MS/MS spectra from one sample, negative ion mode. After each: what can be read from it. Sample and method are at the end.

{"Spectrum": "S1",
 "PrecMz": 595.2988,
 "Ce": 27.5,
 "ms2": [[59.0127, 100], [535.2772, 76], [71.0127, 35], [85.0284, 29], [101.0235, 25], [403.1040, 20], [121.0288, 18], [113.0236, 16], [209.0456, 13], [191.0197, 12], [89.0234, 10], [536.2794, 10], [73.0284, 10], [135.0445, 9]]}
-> Losses from the precursor: C2H4O2 to 535.2772. Ranked ion formulas (unconfirmed): C28H43N4O10- 0.13.

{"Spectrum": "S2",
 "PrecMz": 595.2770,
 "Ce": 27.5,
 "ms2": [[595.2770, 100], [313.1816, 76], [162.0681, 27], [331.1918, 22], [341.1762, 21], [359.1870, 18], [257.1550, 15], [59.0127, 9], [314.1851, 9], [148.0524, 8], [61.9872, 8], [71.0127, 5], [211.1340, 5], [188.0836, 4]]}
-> Tentative composition C30H43O12-. Estimated probability 0.55.
Annotated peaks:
  595.2770 precursor
  359.1870 C21H27O5-
  341.1762 C21H25O4-
  331.1918 C20H27O4-
  313.1816 C20H25O3-
  257.1550 C17H21O2-
  211.1340 C12H19O3-
  162.0681 C10H10O2-•
  148.0524 C9H8O2-•

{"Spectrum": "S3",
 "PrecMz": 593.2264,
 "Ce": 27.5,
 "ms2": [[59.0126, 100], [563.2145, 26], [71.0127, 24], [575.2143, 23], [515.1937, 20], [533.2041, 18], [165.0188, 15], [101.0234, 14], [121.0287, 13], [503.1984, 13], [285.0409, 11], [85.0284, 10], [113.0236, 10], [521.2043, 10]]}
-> Ranked ion formulas (unconfirmed): C31H37N4O4S2- 0.10.

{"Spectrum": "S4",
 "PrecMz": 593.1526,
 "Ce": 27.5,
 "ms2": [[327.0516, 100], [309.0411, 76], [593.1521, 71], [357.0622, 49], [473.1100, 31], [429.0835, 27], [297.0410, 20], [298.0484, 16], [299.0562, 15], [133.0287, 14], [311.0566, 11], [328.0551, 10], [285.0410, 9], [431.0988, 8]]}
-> [M-H]- of C27H30O15; a weak lead is Orientin 2''-O-rhamnoside, CC1OC(OC2C(c3c(O)cc(O)c4c(=O)cc(-c5ccc(O)c(O)c5)oc34)OC(CO)C(O)C2O)C(O)C(O)C1O or something close to it. Likely class: Flavonoids. Estimated probability 0.52.
Ranked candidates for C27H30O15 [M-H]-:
  Orientin 2''-O-rhamnoside, CC1OC(OC2C(c3c(O)cc(O)c4c(=O)cc(-c5ccc(O)c(O)c5)oc34)OC(CO)C(O)C2O)C(O)C(O)C1O 0.38
  2''-O-rhamnosylisoorietin, CC1OC(OC2C(c3c(O)cc4oc(-c5ccc(O)c(O)c5)cc(=O)c4c3O)OC(CO)C(O)C2O)C(O)C(O)C1O 0.08
  not listed 0.54
Annotated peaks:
  593.1521 precursor
  473.1100 C23H21O11-
  431.0988 C21H19O10-
  429.0835 C21H17O10-
  357.0622 C18H13O8-
  327.0516 C17H11O7-
  311.0566 C17H11O6-
  309.0411 C17H9O6-
  299.0562 C16H11O6-
  298.0484 C16H10O6-•
  297.0410 C16H9O6-
  285.0410 C15H9O6-
  133.0287 C8H5O2-

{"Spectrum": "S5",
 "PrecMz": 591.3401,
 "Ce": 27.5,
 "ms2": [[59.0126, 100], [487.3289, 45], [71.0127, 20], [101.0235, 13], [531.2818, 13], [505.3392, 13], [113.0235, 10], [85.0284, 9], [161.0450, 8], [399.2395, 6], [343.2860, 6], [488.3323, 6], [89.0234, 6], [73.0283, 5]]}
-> Losses from the precursor: C3H2O3 to 505.3392. Ranked ion formulas (unconfirmed): C30H47N4O8- 0.14.

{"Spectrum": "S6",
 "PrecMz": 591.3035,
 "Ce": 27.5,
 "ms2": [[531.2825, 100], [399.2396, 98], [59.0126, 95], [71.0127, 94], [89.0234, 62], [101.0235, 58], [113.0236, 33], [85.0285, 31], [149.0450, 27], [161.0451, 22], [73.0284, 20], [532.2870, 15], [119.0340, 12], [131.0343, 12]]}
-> Losses from the precursor: C2H4O2 to 531.2825. Ranked ion formulas (unconfirmed): C29H43N4O9- 0.14.

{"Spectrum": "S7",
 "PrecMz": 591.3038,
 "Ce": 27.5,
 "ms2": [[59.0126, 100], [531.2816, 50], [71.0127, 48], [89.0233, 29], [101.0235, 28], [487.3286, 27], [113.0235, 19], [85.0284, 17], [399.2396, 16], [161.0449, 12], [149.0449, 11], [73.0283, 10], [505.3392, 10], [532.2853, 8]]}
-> Ranked ion formulas (unconfirmed): C29H43N4O9- 0.14.

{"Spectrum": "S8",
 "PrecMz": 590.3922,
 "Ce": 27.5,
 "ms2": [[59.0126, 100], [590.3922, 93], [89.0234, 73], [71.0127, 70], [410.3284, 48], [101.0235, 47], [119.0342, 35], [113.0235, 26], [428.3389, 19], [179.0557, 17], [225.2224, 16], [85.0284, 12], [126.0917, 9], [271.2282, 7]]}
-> Losses from the precursor: C6H10O5 to 428.3389, C6H12O6 to 410.3284.

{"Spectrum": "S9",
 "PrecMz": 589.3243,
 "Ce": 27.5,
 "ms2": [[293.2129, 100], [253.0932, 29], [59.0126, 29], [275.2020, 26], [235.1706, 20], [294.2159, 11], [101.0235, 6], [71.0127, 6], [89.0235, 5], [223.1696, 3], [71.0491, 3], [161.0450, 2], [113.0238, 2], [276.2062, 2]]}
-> A weak lead: MGMG 19:3;O, C28H48O10, [M+HCOO]-. Estimated probability 0.54.
Annotated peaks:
  293.2129 C18H29O3-
  275.2020 C18H27O2-
  253.0932 C9H17O8-
  235.1706 C15H23O2-

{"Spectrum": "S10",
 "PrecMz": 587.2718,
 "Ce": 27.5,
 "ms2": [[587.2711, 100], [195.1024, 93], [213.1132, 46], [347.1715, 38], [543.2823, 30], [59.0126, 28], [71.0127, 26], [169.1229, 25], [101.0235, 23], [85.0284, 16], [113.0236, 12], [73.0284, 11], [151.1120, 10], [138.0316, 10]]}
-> Tentative composition C28H43O13-. Estimated probability 0.53.
Annotated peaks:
  587.2711 precursor
  543.2823 C27H43O11- loss of CO2
  347.1715 C16H27O8-
  213.1132 C11H17O4-
  195.1024 C11H15O3-
  169.1229 C10H17O2-
  138.0316 C7H6O3-•

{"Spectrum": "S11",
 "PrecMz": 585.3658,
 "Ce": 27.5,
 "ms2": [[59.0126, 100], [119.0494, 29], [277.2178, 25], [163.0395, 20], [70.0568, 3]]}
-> Ranked ion formulas (unconfirmed): C32H49N4O6- 0.17.

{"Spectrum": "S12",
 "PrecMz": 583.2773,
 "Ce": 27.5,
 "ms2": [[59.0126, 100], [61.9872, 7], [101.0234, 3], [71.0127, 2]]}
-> Ranked ion formulas (unconfirmed): C30H39N4O8- 0.09.

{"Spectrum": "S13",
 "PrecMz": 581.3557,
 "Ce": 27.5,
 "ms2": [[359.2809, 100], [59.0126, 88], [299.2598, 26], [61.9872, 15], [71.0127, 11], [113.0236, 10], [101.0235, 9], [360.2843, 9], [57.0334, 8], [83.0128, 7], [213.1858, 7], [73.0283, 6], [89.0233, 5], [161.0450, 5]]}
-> Ranked ion formulas (unconfirmed): C29H49N4O8- 0.23.

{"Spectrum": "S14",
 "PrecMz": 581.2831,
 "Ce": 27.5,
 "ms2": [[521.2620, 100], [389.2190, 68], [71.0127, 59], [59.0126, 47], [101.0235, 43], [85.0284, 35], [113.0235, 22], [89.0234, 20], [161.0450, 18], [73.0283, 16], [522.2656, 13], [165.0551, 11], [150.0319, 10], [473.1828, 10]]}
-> Losses from the precursor: C2H4O2 to 521.2620. Ranked ion formulas (unconfirmed): C27H41N4O10- 0.13.

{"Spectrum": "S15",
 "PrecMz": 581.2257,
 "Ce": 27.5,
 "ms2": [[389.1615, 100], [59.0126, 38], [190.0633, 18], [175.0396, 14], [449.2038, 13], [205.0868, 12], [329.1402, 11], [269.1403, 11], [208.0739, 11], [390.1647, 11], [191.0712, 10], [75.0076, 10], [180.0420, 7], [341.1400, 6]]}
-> C28H37O13-; most likely C28H38O13 as [M-H]-. No structure assigned. Estimated probability 0.89.
Annotated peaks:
  449.2038 C20H33O11-
  389.1615 C21H25O7-
  341.1400 C20H21O5-
  329.1402 C19H21O5-
  269.1403 C14H21O5-
  208.0739 C11H12O4-•
  205.0868 C12H13O3-
  191.0712 C11H11O3-
  190.0633 C11H10O3-•
  175.0396 C10H7O3-

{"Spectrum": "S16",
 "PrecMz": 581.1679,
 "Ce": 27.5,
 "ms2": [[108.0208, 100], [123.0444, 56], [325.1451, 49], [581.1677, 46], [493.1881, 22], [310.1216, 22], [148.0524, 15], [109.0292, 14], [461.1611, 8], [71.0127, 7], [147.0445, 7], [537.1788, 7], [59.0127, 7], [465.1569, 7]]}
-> Fragments with one fitting formula: 108.0208 C4H2N3O-. Ranked ion formulas (unconfirmed): C31H25N4O8- 0.13.

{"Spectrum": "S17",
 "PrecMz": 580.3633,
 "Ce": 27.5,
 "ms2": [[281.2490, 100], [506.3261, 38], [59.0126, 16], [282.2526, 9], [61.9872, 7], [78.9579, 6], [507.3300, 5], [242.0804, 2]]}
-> A weak lead: LPC 18:1, C26H52NO7P, [M+CH3COO]-. Estimated probability 0.58.
Annotated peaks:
  506.3261 C25H49NO7P- loss of C3H6O2
  281.2490 C18H33O2-

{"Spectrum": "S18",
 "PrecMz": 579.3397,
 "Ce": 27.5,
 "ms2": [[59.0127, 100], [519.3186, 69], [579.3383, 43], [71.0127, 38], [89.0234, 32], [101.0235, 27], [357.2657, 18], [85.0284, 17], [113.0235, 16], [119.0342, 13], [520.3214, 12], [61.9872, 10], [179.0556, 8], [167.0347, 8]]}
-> Losses from the precursor: C2H4O2 to 519.3186. Ranked ion formulas (unconfirmed): C29H47N4O8- 0.17.

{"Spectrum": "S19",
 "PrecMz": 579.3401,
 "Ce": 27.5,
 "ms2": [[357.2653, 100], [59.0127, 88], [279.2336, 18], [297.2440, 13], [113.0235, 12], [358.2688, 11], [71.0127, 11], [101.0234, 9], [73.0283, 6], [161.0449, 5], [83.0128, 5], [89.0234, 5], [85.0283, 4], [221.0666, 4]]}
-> Ranked ion formulas (unconfirmed): C29H47N4O8- 0.10.

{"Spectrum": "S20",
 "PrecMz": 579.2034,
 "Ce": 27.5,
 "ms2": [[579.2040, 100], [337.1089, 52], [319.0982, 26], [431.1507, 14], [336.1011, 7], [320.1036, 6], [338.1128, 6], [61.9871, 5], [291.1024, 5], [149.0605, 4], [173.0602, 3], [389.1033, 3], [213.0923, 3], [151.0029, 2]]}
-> No confident match or formula.

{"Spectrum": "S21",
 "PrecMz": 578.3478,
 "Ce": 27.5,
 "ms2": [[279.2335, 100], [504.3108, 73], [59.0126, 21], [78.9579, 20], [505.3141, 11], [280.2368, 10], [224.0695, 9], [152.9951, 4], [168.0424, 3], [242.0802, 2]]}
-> A weak lead: LPC 18:2, C26H50NO7P, [M+CH3COO]-. Estimated probability 0.50.
Annotated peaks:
  504.3108 C25H47NO7P- loss of C3H6O2
  279.2335 C18H31O2-
  224.0695 C7H15NO5P-

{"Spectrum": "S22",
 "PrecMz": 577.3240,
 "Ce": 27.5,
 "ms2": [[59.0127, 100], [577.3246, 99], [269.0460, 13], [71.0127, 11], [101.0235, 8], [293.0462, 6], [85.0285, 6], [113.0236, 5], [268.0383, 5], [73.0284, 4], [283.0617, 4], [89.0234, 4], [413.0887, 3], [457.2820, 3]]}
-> Ranked ion formulas (unconfirmed): C29H45N4O8- 0.14.

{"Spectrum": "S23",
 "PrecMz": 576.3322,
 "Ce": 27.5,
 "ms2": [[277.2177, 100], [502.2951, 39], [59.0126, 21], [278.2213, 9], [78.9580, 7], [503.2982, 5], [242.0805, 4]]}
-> C28H51NO9P-; most likely C26H48NO7P as [M+CH3COO]-. No structure assigned. Likely class: Glycerophospholipids. Estimated probability 0.85.
Annotated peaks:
  502.2951 C25H45NO7P- loss of C3H6O2
  277.2177 C18H29O2-

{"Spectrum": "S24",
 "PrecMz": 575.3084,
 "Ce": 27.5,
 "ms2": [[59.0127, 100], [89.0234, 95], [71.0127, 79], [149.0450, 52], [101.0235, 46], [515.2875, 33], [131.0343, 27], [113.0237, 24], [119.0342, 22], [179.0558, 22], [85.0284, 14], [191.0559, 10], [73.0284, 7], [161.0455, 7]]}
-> Losses from the precursor: C2H4O2 to 515.2875. Ranked ion formulas (unconfirmed): C29H43N4O8- 0.13.

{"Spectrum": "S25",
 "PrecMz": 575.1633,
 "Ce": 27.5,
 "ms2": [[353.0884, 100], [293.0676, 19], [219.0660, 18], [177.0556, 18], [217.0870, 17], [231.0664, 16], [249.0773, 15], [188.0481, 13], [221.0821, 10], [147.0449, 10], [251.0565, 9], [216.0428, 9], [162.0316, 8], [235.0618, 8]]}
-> Ranked ion formulas (unconfirmed): C25H27N4O12- 0.17.

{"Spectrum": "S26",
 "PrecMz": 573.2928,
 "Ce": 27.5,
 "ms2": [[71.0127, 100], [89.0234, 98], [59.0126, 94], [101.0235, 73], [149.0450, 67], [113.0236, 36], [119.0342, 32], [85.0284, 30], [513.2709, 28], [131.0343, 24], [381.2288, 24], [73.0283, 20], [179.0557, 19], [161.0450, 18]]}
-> Ranked ion formulas (unconfirmed): C29H41N4O8- 0.10.

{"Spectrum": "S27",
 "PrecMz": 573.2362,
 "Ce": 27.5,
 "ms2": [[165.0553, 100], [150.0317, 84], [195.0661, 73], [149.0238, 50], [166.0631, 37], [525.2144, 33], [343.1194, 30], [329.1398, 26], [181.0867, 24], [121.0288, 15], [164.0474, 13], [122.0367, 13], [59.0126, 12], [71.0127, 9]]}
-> [M-H]- of C30H38O11; best candidate, uncertain: COc1cc(C(O)C(CO)Oc2ccc(C(O)C(CO)Oc3ccc(CCCO)cc3OC)cc2OC)ccc1O. Likely class: Dibenzylbutane lignans. Estimated probability 0.70.
Ranked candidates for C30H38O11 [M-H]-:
  COc1cc(C(O)C(CO)Oc2ccc(C(O)C(CO)Oc3ccc(CCCO)cc3OC)cc2OC)ccc1O 0.70
  not listed 0.30
Annotated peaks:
  525.2144 C29H33O9- loss of CH4O2
  343.1194 C19H19O6-
  329.1398 C19H21O5-
  195.0661 C10H11O4-
  181.0867 C10H13O3-
  166.0631 C9H10O3-•
  165.0553 C9H9O3-
  164.0474 C9H8O3-•
  150.0317 C8H6O3-•
  149.0238 C8H5O3-
  122.0367 C7H6O2-•
  121.0288 C7H5O2-

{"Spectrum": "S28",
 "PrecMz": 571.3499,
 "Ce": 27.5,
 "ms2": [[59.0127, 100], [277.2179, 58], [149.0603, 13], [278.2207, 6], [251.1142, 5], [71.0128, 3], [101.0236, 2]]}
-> Ranked ion formulas (unconfirmed): C31H47N4O6- 0.13.

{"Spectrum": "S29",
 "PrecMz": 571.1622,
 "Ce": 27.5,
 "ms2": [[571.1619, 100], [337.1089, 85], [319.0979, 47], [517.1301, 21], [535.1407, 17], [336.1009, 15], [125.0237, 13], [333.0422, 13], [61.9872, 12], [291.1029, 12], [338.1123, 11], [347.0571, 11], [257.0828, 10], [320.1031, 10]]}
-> Losses from the precursor: 2 H2O to 535.1407, 3 H2O to 517.1301. Ranked ion formulas (unconfirmed): C33H23N4O6- 0.36.

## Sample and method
Source given for the study: Lespedeza thunbergii subsp. Formosa
Instrument: Q Exactive
Project: Reference metabolome of Lespedeza thunbergii subsp. Formosa, several tissues, redundant spectra removed
